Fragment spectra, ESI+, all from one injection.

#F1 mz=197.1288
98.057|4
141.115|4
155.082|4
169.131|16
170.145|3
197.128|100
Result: Tentative composition C10H17N2O2+. A better scan would help confirm this. Retention 5.8 min.

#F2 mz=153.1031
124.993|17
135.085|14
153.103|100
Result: Tentative composition C8H13N2O+. A better scan would help confirm this. Retention 0.9 min.

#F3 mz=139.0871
93.071|9
109.076|12 "C6H9N2+"
121.078|7 "C7H9N2+"
139.086|100 "precursor"
Result: Ion C7H11N2O+, likely [M+H]+ of C7H10N2O; structure open. A better scan would help confirm this. Retention 0.8 min.

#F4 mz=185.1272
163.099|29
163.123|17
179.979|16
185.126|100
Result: Tentative composition C9H17N2O2+. A better scan would help confirm this. Retention 2.8 min.

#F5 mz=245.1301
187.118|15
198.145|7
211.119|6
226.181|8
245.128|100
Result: Tentative composition C14H17N2O2+. A better scan would help confirm this. Retention 4.3 min.

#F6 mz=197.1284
98.060|1 "C5H8NO+"
142.141|1
154.075|1
169.084|1
169.132|12 "C9H17N2O+"
170.138|1
176.023|1
179.125|1
197.129|100 "precursor"
Result: Ion C10H17N2O2+, likely [M+H]+ of C10H16N2O2; structure open. Retention 1.1 min.

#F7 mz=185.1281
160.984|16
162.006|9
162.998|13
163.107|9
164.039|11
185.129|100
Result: Tentative composition C9H17N2O2+. Retention 2.7 min.

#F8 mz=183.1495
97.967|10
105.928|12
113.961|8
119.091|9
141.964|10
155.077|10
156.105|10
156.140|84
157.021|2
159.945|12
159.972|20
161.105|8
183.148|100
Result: The ion is C10H19N2O+. A better scan would help confirm this. Retention 3.3 min.

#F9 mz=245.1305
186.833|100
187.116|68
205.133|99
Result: Tentative composition C14H17N2O2+. A better scan would help confirm this. Retention 4.3 min.

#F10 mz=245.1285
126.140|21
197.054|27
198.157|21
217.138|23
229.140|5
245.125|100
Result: Tentative composition C14H17N2O2+. Retention 3.7 min.

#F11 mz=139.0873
121.044|5
121.075|23 "C7H9N2+"
139.086|100 "precursor"
Result: Ion C7H11N2O+, likely [M+H]+ of C7H10N2O; structure open. A better scan would help confirm this. Retention 3.1 min.

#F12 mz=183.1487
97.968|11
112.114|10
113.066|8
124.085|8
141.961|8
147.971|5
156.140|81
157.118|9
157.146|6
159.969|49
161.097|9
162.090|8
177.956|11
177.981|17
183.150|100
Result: The ion is C10H19N2O+. A better scan would help confirm this. Retention 3.3 min.

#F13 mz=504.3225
263.048|68
264.055|8
319.100|27
375.068|5
375.170|100 "C21H28O4P+"
376.129|7
376.171|7
376.199|8 "C21H31NO3P+"
377.188|14 "C21H30O4P+"
381.050|3
430.305|2
431.194|6
431.235|32 "C25H36O4P+"
432.218|21
432.279|8
434.245|13 "C24H37NO4P+"
487.099|12
487.145|5
487.230|31
487.299|92 "C29H44O4P+"
488.298|24
499.191|14
Result: Tentative composition C29H47NO4P+. Retention 6.9 min.
Possible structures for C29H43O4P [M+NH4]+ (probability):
- CC(C)(C)c1cc2c(c(C(C)(C)C)c1)OP(=O)(O)Oc1c(cc(C(C)(C)C)cc1C(C)(C)C)C2 (0.47)
- other (0.53)

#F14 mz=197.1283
98.066|7
113.072|5 "C5H9N2O+"
152.107|3 "C9H14NO+"
169.135|7 "C9H17N2O+"
197.129|100 "precursor"
Result: Tentative composition C10H17N2O2+. Retention 6.6 min.
Possible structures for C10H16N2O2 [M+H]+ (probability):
- 6-(2-methylpropyl)-4,7-diazaspiro[2.5]octane-5,8-dione, CC(C)CC1NC(=O)C2(CC2)NC1=O (0.12)
- 10-methyl-1,8-diazabicyclo[5.3.1]undecane-6,9-dione, CC1C(=O)NC2CN1CCCCC2=O (0.05)
- CC(C)CC1C(=O)NC2CCC(=O)N21 (0.03)
- other (0.80)

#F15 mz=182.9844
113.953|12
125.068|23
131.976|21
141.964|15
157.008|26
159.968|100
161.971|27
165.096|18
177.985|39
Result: Reads as inorganic or metal-containing ion. A better scan would help confirm this. Retention 1.1 min.

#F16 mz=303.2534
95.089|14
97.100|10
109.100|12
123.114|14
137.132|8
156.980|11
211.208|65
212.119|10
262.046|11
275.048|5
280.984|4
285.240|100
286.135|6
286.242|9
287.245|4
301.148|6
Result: The ion is C17H35O4+. A better scan would help confirm this. Some main peaks are unassigned, so the spectrum may be mixed. Retention 6.6 min.

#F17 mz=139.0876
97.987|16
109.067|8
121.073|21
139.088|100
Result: Tentative composition C7H11N2O+. A better scan would help confirm this. Retention 0.8 min.

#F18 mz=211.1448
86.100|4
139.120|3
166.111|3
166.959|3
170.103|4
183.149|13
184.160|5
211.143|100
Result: Tentative composition C11H19N2O2+. Retention 7.0 min.

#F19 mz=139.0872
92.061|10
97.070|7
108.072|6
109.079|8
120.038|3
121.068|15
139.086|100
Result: The ion is C7H11N2O+. A better scan would help confirm this. Retention 0.9 min.

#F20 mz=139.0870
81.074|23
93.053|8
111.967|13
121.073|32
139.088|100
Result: Tentative composition C7H11N2O+. A better scan would help confirm this. Retention 4.8 min.

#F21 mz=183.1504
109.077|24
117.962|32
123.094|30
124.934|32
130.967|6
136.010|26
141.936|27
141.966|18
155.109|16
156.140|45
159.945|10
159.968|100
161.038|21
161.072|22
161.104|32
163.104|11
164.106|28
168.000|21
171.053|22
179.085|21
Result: The ion is C10H19N2O+. A better scan would help confirm this. Some main peaks are unassigned, so the spectrum may be mixed. Retention 3.3 min.

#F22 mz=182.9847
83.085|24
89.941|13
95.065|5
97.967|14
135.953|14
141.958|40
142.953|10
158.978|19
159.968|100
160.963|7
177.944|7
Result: Reads as inorganic or metal-containing ion. Retention 0.9 min.

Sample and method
Mass spectrometer: maXis
Run type: blank
Study: Staphylococcus healthy skin isolates
